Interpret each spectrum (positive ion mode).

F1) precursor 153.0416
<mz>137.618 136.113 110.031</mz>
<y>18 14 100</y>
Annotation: Ion formula probably C5H5N4O2+. A better scan would help confirm this. Much of the strong signal is not assigned to this ion. Observed at 156 s.

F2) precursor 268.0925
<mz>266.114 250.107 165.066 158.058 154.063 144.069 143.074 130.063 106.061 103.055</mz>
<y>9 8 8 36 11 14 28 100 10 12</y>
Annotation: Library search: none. Candidate ion formulas, none certain: C11H14N3O5+ (73% of fragment height). Observed at 366 s.

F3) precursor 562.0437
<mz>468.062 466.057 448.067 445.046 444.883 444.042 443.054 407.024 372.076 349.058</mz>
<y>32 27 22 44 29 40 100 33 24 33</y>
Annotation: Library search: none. Candidate ion formulas, none certain: C15H22N3O16P2+ (87% of fragment height). Observed at 106 s.

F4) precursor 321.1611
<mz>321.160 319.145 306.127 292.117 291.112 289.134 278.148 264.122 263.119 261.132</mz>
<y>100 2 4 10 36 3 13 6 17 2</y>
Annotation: C20H21N2O2+; most likely C20H20N2O2 as [M+H]+. No structure assigned. Observed at 547 s.
Fragment ions: 321.160 precursor; 291.112 C18H15N2O2+ loss of C2H6; 289.134 C19H17N2O+ loss of CH4O; 263.119 C17H15N2O+ loss of C3H6O

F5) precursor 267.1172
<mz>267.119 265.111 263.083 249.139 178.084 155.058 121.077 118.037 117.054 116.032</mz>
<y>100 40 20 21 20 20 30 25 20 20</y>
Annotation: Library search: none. Formula: undetermined. Fragments with one fitting formula: 116.032 C4H6NO3+. Observed at 479 s.

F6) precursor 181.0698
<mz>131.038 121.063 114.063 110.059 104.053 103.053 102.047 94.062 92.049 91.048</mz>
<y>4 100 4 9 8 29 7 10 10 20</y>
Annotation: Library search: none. Candidate ion formulas, none certain: C10H13OS+ (38% of fragment height). Observed at 390 s.

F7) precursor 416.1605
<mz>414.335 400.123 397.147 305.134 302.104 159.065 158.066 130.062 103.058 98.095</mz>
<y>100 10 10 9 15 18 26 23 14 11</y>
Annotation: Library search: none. Formula: undetermined. Fragments with one fitting formula: 98.095 C6H12N+. Observed at 536 s.

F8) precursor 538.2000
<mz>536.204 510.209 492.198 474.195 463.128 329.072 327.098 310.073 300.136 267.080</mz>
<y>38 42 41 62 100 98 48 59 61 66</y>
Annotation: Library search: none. Candidate ion formulas, none certain: C28H32N3O6S+ (88% of fragment height); C24H32N3O11+ (88% of fragment height). Observed at 450 s.

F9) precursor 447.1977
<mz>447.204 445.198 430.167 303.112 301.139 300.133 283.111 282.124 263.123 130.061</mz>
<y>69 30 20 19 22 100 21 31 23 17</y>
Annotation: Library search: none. Candidate ion formulas, none certain: C19H31N2O10+ (78% of fragment height). Mass differences fit NH3 to 430.167. Observed at 573 s.

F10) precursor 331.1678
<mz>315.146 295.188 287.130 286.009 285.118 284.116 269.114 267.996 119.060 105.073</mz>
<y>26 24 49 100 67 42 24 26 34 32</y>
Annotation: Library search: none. Formula: undetermined. Mass differences fit HCl to 295.188. Observed at 653 s.

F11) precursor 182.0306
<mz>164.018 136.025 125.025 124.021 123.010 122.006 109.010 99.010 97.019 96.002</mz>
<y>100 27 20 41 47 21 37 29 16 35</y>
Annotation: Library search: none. Formula: undetermined. Mass differences fit H2O to 164.018, CH2O2 to 136.025. Observed at 511 s.

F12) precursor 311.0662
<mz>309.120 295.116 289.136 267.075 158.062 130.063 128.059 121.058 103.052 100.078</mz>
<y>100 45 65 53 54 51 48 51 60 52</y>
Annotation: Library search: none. Formula: undetermined. Mass differences fit CO2 to 267.075. Observed at 495 s.

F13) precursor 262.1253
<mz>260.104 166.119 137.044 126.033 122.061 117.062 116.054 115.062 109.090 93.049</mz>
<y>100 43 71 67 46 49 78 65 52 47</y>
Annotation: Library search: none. Formula: undetermined. Observed at 602 s.

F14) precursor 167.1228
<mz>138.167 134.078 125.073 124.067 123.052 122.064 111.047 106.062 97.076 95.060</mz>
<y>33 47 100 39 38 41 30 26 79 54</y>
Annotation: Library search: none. Formula: undetermined. Mass differences fit C2H7N to 122.064. Observed at 548 s.

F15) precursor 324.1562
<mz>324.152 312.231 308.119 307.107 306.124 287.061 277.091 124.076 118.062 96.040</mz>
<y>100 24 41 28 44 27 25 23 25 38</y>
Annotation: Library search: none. Formula: undetermined. Observed at 328 s.

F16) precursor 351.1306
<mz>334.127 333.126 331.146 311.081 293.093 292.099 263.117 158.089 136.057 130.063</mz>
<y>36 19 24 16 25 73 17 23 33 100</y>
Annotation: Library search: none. Candidate ion formulas, none certain: C18H18F3N2O2+ (69% of fragment height). Observed at 339 s.

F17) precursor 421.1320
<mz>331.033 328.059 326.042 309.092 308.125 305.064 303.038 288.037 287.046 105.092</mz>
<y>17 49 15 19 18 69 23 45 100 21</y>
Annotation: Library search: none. Formula: undetermined. Fragments with one fitting formula: 105.092 C5H13O2+. Observed at 107 s.

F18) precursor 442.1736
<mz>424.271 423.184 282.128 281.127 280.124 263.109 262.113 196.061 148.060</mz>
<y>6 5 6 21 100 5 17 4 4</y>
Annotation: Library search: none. Formula: undetermined. Observed at 574 s.

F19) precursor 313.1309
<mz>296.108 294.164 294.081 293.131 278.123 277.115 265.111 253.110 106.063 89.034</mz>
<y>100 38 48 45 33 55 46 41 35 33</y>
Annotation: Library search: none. Formula: undetermined. Mass differences fit C2H4O2 to 253.110. Observed at 522 s.

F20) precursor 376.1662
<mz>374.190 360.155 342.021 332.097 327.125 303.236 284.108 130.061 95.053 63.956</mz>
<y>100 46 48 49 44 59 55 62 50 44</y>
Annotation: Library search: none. Formula: undetermined. Observed at 662 s.

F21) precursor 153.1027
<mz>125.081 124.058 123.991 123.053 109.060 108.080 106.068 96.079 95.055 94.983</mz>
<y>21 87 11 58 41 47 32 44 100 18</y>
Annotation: Ion formula probably C8H13N2O+. Much of the strong signal is not assigned to this ion. Observed at 525 s.

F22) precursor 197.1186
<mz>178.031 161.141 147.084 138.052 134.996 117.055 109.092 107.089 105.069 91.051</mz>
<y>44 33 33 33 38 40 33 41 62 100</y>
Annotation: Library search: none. Formula: undetermined. Mass differences fit HCl to 161.141. Fragments with one fitting formula: 161.141 C6H17N4O+. Observed at 584 s.

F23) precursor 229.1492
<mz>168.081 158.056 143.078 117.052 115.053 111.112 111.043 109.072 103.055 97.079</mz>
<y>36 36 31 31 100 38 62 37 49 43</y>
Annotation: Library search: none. Formula: undetermined. Observed at 650 s.

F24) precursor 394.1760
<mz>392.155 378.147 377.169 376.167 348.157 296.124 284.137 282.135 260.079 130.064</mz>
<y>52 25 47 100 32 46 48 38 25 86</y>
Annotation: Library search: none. Candidate ion formulas, none certain: C22H24N3O4+ (84% of fragment height). The first would be C22H23N3O4 as [M+H]+. Under C22H24N3O4+: assigned ions: 378.147 C21H20N3O4+, 376.167 C22H22N3O3+, 296.124 C18H18NO3+, 284.137 C16H18N3O2+, 260.079 C16H10N3O+, 130.064 C9H8N+. Observed at 616 s.

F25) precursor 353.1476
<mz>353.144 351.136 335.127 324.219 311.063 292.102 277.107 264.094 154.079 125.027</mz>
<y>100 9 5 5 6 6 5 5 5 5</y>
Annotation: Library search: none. Formula: undetermined. Observed at 282 s.

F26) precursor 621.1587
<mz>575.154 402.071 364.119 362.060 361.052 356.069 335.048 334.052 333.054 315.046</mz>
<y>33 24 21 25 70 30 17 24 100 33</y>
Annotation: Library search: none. Candidate ion formulas, none certain: C27H29N2O15+ (100% of fragment height). Mass differences fit CH2O2 to 575.154. Observed at 441 s.

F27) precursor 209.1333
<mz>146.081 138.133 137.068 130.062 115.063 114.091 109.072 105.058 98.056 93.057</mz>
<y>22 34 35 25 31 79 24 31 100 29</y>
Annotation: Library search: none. Formula: undetermined. Observed at 479 s.

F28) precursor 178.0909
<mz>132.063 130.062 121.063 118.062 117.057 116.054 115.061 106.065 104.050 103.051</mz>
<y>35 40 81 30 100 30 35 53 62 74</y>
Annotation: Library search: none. Formula: undetermined. Fragments with one fitting formula: 132.063 C5H10NO3+. Observed at 426 s.

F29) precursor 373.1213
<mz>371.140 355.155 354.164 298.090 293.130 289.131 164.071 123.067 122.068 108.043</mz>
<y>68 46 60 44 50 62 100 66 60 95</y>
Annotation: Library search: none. Formula: undetermined. Mass differences fit C2H5NO2 to 298.090. Observed at 416 s.

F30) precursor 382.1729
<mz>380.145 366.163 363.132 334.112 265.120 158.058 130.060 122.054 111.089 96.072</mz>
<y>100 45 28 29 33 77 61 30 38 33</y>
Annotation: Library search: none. Formula: undetermined. Observed at 492 s.

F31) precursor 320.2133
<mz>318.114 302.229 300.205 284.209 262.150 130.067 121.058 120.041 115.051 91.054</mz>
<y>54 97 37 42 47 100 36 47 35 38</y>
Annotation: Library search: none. Formula: undetermined. Mass differences fit HF to 300.205. Observed at 507 s.

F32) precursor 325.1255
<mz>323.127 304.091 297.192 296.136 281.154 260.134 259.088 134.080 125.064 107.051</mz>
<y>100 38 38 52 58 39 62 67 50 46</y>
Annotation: Ion formula probably C16H21O7+. This spectrum alone may not be enough to confirm it. Observed at 579 s.

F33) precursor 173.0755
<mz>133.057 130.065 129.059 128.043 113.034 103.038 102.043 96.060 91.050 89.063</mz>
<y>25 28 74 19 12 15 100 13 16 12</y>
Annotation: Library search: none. Formula: undetermined. Observed at 322 s.

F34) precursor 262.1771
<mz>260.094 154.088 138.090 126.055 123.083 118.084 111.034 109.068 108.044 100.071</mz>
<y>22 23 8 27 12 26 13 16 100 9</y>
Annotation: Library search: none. Formula: undetermined. Fragments with one fitting formula: 118.084 C5H12NO2+. Observed at 119 s.

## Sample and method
Sample origin: Bacteria (unidentified marine isolate)
MS platform: micrOTOF-Q II
Study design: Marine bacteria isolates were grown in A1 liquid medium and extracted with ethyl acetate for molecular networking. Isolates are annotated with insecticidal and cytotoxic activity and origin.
Extract: ethyl acetate
Material: bacterial culture extract
Insecticidal activity class: C
Medium: A1 liquid medium
Method: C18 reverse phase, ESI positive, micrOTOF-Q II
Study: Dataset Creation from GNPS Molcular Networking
